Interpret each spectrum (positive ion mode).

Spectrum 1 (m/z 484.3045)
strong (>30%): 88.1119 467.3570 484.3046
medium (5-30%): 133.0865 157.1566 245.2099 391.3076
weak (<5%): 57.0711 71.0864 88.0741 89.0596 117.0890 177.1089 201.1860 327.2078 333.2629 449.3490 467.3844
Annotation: Fragments with one fitting formula: 133.0865 C6H13O3+, 89.0596 C4H9O2+, 88.1119 C5H14N+, 71.0864 C5H11+. Commonly read as 133.0865 (polyethylene glycol unit), though other structures fit. Elutes at 1.0 min.

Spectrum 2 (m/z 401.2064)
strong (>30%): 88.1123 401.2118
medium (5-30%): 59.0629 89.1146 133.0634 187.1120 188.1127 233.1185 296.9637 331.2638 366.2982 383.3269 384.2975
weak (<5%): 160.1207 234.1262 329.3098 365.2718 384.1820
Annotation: Fragments with one fitting formula: 88.1123 C5H14N+. Formula candidates: C22H29N2O5+ 0.37. Elutes at 1.0 min.

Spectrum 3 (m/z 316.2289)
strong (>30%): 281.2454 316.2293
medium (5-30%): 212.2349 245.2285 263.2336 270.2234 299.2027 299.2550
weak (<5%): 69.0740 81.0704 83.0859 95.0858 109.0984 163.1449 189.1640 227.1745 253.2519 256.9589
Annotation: Tentative composition C17H34NO2S+. Elutes at 1.2 min.

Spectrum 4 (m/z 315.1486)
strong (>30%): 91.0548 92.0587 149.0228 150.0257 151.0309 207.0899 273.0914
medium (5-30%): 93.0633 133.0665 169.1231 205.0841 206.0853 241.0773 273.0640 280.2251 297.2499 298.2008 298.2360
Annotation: Fragments with one fitting formula: 169.1231 C10H17O2+, 91.0548 C7H7+. Commonly read as 91.0548 (benzyl or tropylium), though other structures fit. Elutes at 1.0 min.

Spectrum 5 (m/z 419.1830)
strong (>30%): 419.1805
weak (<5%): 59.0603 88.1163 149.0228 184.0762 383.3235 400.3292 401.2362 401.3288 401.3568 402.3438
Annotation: Tentative composition C24H28NaO5+. This ion alone may not settle the call. Elutes at 1.2 min.

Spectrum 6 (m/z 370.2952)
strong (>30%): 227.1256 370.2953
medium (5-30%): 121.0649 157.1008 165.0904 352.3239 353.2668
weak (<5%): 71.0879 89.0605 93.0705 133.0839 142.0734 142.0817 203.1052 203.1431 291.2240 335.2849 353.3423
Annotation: Composition C21H40NO4+; not identified further. This scan alone may not settle the call. Elutes at 1.6 min.

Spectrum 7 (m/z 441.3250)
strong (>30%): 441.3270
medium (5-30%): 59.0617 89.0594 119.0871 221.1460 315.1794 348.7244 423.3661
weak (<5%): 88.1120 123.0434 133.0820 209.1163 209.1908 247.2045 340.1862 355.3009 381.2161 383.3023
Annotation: Fragments with one fitting formula: 89.0594 C4H9O2+, 88.1120 C5H14N+. Commonly read as 89.0594 (polyethylene glycol unit), though other structures fit. Elutes at 1.5 min.

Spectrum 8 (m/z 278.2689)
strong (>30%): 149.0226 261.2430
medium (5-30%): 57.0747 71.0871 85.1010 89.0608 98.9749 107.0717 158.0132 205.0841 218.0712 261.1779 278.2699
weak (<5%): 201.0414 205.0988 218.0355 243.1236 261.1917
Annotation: Losses from the precursor: NH3 to 261.2430. Elutes at 1.6 min.

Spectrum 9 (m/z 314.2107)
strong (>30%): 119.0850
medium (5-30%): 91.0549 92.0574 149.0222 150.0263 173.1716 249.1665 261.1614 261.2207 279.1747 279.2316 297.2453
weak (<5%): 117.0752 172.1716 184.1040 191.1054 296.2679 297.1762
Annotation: Losses from the precursor: H2O + NH3 to 279.1747. Fragments with one fitting formula: 119.0850 C9H11+, 91.0549 C7H7+. Formula candidates: C20H28NO2+ 0.45. Elutes at 1.3 min.

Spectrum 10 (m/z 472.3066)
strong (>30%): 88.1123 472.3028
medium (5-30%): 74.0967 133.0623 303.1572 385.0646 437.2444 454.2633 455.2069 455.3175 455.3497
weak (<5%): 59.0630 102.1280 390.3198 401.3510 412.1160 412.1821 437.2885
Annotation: Fragments with one fitting formula: 102.1280 C6H16N+, 88.1123 C5H14N+, 74.0967 C4H12N+. Formula candidates: C28H42NO5+ 0.13. Elutes at 1.0 min.

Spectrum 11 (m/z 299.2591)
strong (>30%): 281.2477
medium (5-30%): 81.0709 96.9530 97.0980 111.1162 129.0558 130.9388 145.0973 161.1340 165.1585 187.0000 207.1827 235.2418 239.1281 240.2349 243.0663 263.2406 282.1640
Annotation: Tentative composition C18H35O3+. This scan alone may not settle the call. Confidence 0.66. Elutes at 1.0 min.
Structure candidates for C18H34O3 [M+H]+, most likely first: 10-Oxooctadecanoic acid, CCCCCCCCC(=O)CCCCCCCCC(=O)O, p=0.08; 9-Oxooctadecanoic acid, CCCCCCCCCC(=O)CCCCCCCC(=O)O, p=0.04; FA 18:1+1O, CCCCCCCCC1OC1CCCCCCCC(=O)O, p=0.04; 11-Oxooctadecanoic acid, CCCCCCCC(=O)CCCCCCCCCC(=O)O, p=0.04; 8-oxo-octadecanoic acid, CCCCCCCCCCC(=O)CCCCCCC(=O)O, p=0.03; not listed, p=0.77
Peak formulas, by exact mass: m/z 111.1162 C8H15+; m/z 235.2418 C17H31+ (loss of CH2O2 + H2O); m/z 281.2477 C18H33O2+ (loss of H2O)

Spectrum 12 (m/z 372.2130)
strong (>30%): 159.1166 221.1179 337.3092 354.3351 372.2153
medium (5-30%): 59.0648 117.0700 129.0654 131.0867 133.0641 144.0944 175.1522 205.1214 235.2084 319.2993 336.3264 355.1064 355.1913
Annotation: Fragments with one fitting formula: 159.1166 C12H15+, 129.0654 C5H9N2O2+, 117.0700 C9H9+. Elutes at 1.4 min.

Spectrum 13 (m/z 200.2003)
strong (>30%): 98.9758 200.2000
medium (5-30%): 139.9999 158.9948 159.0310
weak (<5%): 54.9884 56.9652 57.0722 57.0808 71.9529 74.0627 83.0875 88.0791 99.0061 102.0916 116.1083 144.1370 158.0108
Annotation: Tentative composition C12H26NO+. The call may need more than this one scan. Elutes at 1.1 min.

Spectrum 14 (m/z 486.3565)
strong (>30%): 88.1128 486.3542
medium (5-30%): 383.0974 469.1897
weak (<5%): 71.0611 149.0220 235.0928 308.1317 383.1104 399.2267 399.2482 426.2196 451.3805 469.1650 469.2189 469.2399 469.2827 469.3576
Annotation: Fragments with one fitting formula: 88.1128 C5H14N+, 71.0611 C3H7N2+. Elutes at 1.3 min.

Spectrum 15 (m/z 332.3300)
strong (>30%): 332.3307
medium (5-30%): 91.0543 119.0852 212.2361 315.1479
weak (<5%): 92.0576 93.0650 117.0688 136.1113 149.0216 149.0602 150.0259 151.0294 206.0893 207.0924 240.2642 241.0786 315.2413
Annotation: [M]+ of C23H42N; a weak lead is dodecyl-[(4-ethylphenyl)methyl]-dimethylazanium, CCCCCCCCCCCC[N+](C)(C)Cc1ccc(CC)cc1 or something close to it. Elutes at 1.1 min.

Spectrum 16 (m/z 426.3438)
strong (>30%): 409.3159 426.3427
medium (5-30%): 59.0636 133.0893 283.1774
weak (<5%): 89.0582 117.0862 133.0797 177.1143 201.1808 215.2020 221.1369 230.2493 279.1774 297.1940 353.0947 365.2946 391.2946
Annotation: Likely formula C21H44O7 ([M+NH4]+, ion C21H48NO7+). Confidence 0.79. Elutes at 0.9 min.
Structure candidates for C21H44O7 [M+NH4]+, most likely first: CCCCCCCCCOCCOCCOCCOCCOCCOCCO, p=0.52; not listed, p=0.48
Peak formulas, by exact mass: m/z 409.3159 C21H45O7+ (loss of NH3); m/z 426.3427 C21H48NO7+ precursor

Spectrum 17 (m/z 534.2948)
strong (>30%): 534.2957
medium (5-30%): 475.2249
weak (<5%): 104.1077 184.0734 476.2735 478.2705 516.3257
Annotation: Composition C24H50KNO7P+; not identified further. This ion alone may not settle the call. Elutes at 1.6 min.

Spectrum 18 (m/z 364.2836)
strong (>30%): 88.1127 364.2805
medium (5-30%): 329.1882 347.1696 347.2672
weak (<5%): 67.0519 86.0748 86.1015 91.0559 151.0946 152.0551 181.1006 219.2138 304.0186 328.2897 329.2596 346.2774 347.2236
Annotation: Fragments with one fitting formula: 88.1127 C5H14N+. Formula candidates: C22H38NO3+ 0.19. Elutes at 1.0 min.

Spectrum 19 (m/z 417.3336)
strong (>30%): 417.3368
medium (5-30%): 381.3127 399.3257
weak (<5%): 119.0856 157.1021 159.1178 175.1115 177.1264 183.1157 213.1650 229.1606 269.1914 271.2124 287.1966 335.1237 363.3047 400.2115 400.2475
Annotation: Likely formula C27H44O3 ([M+H]+, ion C27H45O3+). Confidence 0.79. Elutes at 1.1 min.
Structure candidates for C27H44O3 [M+H]+, most likely first: 7alpha,26-dihydroxycholest-4-en-3-one, CC(CO)CCCC(C)C1CCC2C3C(O)CC4=CC(=O)CCC4(C)C3CCC12C, p=0.44; 7alpha,24-dihydroxycholest-4-en-3-one, CC(C)C(O)CCC(C)C1CCC2C3C(O)CC4=CC(=O)CCC4(C)C3CCC12C, p=0.05; Secalciferol, C=C1CCC(O)CC1=CC=C1CCCC2(C)C1CCC2C(C)CCC(O)C(C)(C)O, p=0.05; epoxy-7alpha-hydroxycholesterol, CC(CCC1OC1(C)C)C1CCC2C3C(O)C=C4CC(O)CCC4(C)C3CCC12C, p=0.04; CC(CO)CCCC(C)C1CCC2C3CCC4=CC(=O)CCC4(C)C3CC(O)C12C (in silico), p=0.03; not listed, p=0.39
Peak formulas, by exact mass: m/z 119.0856 C9H11+; m/z 175.1115 C12H15O+; m/z 177.1264 C12H17O+; m/z 183.1157 C14H15+; m/z 363.3047 C27H39+ (loss of 3 H2O); m/z 381.3127 C27H41O+ (loss of 2 H2O); m/z 399.3257 C27H43O2+ (loss of H2O); m/z 417.3368 C27H45O3+ precursor

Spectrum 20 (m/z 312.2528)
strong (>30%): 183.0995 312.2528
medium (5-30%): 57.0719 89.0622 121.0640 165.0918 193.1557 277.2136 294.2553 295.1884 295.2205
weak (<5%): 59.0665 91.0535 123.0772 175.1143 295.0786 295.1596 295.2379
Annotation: Composition C18H34NO3+; not identified further. This scan alone may not settle the call. Some main peaks are unassigned, so the spectrum may be mixed. Elutes at 1.3 min.

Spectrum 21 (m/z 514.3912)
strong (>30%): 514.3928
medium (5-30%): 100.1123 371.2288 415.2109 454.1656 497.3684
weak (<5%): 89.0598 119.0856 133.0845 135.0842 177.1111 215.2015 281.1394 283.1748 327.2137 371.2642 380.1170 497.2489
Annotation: Tentative composition C25H56NO9+. Confidence 0.81. Elutes at 0.9 min.
Peak formulas, by exact mass: m/z 89.0598 C4H9O2+; m/z 119.0856 C9H11+; m/z 177.1111 C8H17O4+; m/z 215.2015 C13H27O2+; m/z 283.1748 C12H27O7+; m/z 371.2288 C16H35O9+; m/z 497.3684 C25H53O9+ (loss of NH3); m/z 514.3928 C25H56NO9+ precursor

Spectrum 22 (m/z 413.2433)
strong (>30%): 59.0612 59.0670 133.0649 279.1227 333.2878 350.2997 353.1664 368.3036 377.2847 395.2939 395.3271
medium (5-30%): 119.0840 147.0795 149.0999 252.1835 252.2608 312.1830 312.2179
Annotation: Losses from the precursor: SO3 to 333.2878. Fragments with one fitting formula: 59.0612 C2H7N2+. Elutes at 1.5 min.

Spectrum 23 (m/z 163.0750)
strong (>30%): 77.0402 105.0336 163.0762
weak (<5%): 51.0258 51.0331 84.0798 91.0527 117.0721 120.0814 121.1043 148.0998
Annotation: Likely formula C10H10O2 ([M+H]+, ion C10H11O2+). This scan alone may not settle the call. Confidence 0.76. Elutes at 0.9 min.
Structure candidates for C10H10O2 [M+H]+, most likely first: [6-(2-methoxyethenyl)cyclohexa-2,4-dien-1-ylidene]methanone, COC=CC1C=CC=CC1=C=O, p=0.11; 1-(7-methoxycyclohepta-1,3,4,6-tetraen-1-yl)ethanone, COC1=CC=C=CC=C1C(C)=O, p=0.10; Benzoylacetone, CC(=O)CC(=O)c1ccccc1, p=0.08; cyclopropyl benzoate, O=C(OC1CC1)c1ccccc1, p=0.03; not listed, p=0.68
Peak formulas, by exact mass: m/z 105.0336 C7H5O+ (loss of C3H6O); m/z 163.0762 C10H11O2+ precursor

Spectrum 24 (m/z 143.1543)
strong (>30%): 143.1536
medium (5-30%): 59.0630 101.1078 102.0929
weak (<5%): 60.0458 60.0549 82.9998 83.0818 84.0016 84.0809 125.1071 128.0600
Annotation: Likely formula C8H18N2 ([M+H]+, ion C8H19N2+). Elutes at 1.4 min.

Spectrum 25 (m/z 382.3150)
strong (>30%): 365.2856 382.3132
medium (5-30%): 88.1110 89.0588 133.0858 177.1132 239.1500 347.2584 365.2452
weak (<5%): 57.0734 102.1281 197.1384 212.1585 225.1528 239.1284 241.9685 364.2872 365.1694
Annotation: Composition C19H44NO6+; not identified further. This scan alone may not settle the call. Elutes at 1.0 min.

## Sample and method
Species: Homo sapiens
Time: 24 hours
Dose: 200 uM
Medium: delipidated serum DMEM
Material: cells
Treatment: BSA-oleic acid
Method: positive mode QTOF
Genotype: mock
Strain: HuH-7_Lok
Study: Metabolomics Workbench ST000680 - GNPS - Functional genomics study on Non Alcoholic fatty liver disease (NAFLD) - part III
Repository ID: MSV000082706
